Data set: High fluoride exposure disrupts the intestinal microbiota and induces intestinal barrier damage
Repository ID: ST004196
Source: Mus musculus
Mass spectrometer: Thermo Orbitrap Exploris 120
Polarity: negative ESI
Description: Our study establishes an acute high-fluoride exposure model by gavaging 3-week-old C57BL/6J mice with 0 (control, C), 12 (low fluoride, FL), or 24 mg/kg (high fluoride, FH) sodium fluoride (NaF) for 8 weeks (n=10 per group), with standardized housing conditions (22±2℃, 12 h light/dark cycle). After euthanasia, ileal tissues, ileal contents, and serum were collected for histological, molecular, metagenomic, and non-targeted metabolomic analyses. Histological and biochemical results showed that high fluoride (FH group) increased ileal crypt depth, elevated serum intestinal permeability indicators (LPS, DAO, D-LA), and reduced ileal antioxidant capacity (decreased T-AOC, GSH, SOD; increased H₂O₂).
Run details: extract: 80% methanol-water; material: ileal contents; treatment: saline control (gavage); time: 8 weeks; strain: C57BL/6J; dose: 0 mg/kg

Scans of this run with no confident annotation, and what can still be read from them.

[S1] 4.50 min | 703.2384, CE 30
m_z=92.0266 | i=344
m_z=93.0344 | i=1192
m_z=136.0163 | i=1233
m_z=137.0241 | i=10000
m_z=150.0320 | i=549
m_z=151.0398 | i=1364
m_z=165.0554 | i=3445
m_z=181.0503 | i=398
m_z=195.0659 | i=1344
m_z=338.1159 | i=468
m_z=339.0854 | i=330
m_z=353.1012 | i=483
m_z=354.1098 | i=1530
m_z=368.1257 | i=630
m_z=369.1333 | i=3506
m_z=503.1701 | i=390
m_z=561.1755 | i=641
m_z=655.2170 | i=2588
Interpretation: Tentative formulas, best first: C38H39O13- (94% of fragment height). Top candidate: [M-H]- of C38H40O13. If C38H39O13-: peaks explained: 655.2170 C37H35O11-, 561.1755 C31H29O10-, 369.1333 C21H21O6-, 195.0659 C10H11O4-, 165.0554 C9H9O3-, 151.0398 C8H7O3-, 137.0241 C7H5O3-, 93.0344 C6H5O-.

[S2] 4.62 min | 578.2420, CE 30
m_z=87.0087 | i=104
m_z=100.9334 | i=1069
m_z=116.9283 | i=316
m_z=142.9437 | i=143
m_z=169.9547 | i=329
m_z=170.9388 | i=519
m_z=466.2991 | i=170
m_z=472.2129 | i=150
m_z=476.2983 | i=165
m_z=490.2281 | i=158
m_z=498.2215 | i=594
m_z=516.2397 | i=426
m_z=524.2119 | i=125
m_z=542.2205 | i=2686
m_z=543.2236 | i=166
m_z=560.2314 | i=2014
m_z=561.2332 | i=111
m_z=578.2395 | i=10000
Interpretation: Mass differences fit H2O to 560.2314, 2 H2O to 542.2205.

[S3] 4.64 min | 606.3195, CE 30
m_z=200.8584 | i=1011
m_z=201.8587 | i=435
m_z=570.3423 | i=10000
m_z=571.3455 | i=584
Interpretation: Likely Tyr-CA, CC(CCC(=O)NC(Cc1ccc(O)cc1)C(=O)O)C1CCC2C3C(O)CC4CC(O)CCC4(C)C3CC(O)C12C or a close isomer (C33H49NO7, [M+Cl]-). This ion alone may not settle the call.
Assigned peaks: m/z 570.3423 C33H48NO7- (loss of HCl)

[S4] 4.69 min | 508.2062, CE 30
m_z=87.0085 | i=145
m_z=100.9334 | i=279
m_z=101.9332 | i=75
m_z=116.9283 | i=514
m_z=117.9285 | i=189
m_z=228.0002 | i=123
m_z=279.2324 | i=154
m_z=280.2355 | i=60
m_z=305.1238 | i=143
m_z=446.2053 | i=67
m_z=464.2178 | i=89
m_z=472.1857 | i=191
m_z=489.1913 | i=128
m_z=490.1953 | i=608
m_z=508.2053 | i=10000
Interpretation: Mass differences fit H2O to 490.1953, 2 H2O to 472.1857.

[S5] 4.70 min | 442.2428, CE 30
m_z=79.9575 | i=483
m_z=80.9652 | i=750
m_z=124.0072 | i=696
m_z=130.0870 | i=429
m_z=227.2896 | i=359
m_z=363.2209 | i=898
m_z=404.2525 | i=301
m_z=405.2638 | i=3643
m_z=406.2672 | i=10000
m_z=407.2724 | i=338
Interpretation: Best ion formula, uncertain: C24H38ClO5-. The selected precursor is its M+1 isotope peak.

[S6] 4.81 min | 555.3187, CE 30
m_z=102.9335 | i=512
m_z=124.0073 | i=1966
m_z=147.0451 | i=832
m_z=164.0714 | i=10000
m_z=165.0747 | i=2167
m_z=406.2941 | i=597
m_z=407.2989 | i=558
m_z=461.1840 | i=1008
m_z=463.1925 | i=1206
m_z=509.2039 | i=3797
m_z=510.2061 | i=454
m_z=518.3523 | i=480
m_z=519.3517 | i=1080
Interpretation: Best ion formula, uncertain: C29H48NO7S-. The selected precursor is its M+1 isotope peak. The spectrum may be mixed.

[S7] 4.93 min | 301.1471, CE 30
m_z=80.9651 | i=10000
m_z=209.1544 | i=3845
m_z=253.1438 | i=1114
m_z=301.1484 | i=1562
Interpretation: Mass differences fit CH4S to 253.1438. Tentative formulas, best first: C15H25O4S- (81% of fragment height). Top candidate: [M-H]- of C15H26O4S. If C15H25O4S-: fragment formulas: 253.1438 C14H21O4-, 209.1544 C13H21O2-, 80.9651 HO3S-.

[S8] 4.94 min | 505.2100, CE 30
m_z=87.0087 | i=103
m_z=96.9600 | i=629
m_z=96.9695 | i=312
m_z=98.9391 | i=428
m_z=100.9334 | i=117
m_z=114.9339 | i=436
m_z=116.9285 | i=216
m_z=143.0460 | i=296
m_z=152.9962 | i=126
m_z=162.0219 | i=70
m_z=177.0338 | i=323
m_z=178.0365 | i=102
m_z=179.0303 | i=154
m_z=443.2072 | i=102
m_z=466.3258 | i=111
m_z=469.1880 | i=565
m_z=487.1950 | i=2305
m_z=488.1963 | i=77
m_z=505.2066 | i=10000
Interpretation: Mass differences fit 2 H2O to 469.1880.

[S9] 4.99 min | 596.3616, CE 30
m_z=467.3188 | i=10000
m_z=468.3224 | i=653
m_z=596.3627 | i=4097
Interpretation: Mass differences fit C5H7NO3 to 467.3188. Tentative formulas, best first: C32H54NO7S- (86% of fragment height).

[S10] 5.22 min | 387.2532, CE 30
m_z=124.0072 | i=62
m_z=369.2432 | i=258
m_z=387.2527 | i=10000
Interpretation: Likely formula C24H36O4 ([M-H]-, ion C24H35O4-).
Assigned peaks: m/z 369.2432 C24H33O3- (loss of H2O); m/z 387.2527 C24H35O4- precursor

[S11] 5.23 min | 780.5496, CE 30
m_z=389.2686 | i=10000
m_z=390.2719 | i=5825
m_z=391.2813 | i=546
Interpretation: Ion formula C48H75O8-; adduct and structure open. The selected precursor is its M+1 isotope peak.

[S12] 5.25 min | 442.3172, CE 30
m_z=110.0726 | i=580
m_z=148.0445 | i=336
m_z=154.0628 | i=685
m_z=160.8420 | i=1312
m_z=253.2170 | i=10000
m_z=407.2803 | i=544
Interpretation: Tentative formulas, best first: C24H44NO6- (52% of fragment height).

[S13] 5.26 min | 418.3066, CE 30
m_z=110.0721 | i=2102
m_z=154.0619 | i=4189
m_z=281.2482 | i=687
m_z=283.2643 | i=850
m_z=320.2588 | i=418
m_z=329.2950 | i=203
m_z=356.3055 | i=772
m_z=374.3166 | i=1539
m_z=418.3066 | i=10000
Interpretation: Tentatively the lipid FA 18:1 amide of histidine (C24H41N3O3, [M-H]-).
Assigned peaks: m/z 110.0721 C5H8N3-; m/z 154.0619 C6H8N3O2-; m/z 281.2482 C18H33O2-; m/z 283.2643 C18H35O2-; m/z 320.2588 C20H34NO2- (loss of C4H6N2O); m/z 329.2950 C22H37N2- (loss of C2H3NO3); m/z 356.3055 C23H38N3- (loss of CH2O3); m/z 374.3166 C23H40N3O- (loss of CO2); m/z 418.3066 C24H40N3O3- precursor

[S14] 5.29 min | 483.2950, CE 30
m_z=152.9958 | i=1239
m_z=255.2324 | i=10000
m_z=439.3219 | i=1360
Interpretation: Best ion formula, uncertain: C26H43O8-. This ion alone may not settle the call. The spectrum may be mixed.
Assigned peaks: m/z 255.2324 C16H31O2-

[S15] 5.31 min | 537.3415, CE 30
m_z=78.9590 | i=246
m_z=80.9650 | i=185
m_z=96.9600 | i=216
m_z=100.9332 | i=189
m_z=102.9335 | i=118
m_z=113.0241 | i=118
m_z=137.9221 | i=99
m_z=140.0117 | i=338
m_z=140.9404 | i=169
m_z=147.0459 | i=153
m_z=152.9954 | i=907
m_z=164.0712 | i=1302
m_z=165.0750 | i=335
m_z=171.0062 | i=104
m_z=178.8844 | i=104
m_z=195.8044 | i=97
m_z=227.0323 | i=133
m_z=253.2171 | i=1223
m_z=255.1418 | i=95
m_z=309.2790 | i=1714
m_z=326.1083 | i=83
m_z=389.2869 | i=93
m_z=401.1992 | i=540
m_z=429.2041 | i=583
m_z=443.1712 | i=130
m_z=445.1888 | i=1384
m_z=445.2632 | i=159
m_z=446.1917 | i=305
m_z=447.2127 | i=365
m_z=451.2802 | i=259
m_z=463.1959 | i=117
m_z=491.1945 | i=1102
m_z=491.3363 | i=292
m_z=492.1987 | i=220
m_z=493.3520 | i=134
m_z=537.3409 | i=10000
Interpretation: Ion formula C33H46NO5-; adduct and structure open. The selected precursor is its M+1 isotope peak.

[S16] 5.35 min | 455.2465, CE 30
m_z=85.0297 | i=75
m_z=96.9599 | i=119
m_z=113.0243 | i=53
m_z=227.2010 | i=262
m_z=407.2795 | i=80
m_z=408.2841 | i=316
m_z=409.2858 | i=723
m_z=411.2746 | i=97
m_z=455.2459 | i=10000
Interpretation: Unknown.
